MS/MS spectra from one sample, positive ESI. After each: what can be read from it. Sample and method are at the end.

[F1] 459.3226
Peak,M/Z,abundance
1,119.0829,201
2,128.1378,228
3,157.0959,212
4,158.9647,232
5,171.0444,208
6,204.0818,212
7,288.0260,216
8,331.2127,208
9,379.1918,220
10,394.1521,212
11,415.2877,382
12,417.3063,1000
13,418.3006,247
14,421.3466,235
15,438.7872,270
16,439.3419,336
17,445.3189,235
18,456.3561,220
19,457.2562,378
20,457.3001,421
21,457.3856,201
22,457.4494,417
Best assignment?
Losses from the precursor: C2H2O to 417.3063. tR 820 s.

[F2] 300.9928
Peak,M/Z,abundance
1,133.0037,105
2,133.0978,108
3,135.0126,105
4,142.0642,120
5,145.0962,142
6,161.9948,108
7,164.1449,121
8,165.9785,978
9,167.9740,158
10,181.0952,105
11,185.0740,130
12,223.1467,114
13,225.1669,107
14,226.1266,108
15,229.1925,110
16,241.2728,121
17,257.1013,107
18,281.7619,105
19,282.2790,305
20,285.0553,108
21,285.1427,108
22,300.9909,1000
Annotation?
Best ion formula, uncertain: C14H9N2S3+. tR 503 s.

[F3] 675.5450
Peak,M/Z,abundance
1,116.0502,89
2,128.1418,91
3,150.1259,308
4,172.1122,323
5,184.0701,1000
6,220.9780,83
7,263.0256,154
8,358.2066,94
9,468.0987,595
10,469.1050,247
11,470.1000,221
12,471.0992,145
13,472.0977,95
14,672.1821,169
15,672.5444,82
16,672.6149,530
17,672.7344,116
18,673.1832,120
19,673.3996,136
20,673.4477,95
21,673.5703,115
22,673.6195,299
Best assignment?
Best ion formula, uncertain: C37H76N2O6P+. Much of the strong signal is not assigned to this ion. tR 792 s.

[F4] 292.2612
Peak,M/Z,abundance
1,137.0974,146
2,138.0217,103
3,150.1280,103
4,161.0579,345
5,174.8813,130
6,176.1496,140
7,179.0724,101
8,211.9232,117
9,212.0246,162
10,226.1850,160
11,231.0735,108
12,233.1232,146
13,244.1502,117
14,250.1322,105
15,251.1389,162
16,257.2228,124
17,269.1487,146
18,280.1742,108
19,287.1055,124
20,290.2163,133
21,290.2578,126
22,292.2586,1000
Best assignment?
Losses from the precursor: H2O + NH3 to 257.2228. Small ions: 150.1280 C10H16N+. tR 702 s.

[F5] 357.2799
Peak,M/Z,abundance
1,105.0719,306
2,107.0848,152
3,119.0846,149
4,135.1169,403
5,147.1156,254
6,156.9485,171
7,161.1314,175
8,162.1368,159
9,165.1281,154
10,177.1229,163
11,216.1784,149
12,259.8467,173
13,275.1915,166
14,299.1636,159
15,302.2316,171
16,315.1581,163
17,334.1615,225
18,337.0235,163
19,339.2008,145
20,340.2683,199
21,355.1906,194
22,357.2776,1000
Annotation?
Best ion formula, uncertain: C24H37O2+. Much of the strong signal is not assigned to this ion. tR 442 s.

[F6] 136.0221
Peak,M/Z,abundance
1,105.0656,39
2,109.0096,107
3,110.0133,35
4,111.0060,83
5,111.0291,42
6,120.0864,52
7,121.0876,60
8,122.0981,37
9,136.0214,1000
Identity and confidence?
Best ion formula, uncertain: C7H6NS+. tR 273 s.

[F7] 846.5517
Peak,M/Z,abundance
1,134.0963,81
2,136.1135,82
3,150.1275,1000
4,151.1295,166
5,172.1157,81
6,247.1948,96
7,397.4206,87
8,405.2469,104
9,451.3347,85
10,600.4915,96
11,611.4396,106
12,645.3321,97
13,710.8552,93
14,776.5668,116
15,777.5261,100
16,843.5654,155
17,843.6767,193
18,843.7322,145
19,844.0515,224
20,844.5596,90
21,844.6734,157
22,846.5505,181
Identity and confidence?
Small ions: 136.1135 C9H14N+. tR 863 s.

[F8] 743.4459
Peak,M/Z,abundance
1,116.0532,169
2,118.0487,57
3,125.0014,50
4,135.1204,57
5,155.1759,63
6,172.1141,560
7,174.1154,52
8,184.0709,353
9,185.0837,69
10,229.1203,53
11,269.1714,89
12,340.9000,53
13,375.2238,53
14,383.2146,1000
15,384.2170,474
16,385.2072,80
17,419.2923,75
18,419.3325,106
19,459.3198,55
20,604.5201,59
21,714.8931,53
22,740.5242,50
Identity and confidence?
Losses from the precursor: C12H20O10 to 419.3325. Small ions: 118.0487 C4H8NO3+. tR 730 s.

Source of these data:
Source given for the study: mixed oral bacterial isolates
Acquired on: maXis
Sample: material: biofilm extract
Dataset: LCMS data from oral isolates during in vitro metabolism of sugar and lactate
